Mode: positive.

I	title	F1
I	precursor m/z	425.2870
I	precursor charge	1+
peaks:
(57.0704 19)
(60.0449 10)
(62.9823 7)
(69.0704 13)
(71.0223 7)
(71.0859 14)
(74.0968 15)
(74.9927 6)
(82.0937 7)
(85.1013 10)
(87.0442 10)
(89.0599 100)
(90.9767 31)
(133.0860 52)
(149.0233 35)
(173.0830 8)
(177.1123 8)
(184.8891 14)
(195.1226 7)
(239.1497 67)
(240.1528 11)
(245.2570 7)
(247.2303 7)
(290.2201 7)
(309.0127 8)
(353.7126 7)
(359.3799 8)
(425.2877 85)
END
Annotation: By mass alone: 133.0860 C6H13O3+, 89.0599 C4H9O2+, 87.0442 C4H7O2+, 85.1013 C6H13+, 74.0968 C4H12N+, 71.0859 C5H11+, 69.0704 C5H9+, 60.0449 C2H6NO+, 57.0704 C4H9+. Commonly read as 133.0860 (polyethylene glycol unit), 89.0599 (polyethylene glycol unit), though other structures fit. Retention time: 398 s.

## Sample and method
MS platform: Q Exactive
Sample: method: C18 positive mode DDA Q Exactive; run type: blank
Dataset: Maternal Infant Mouse Antibiotics
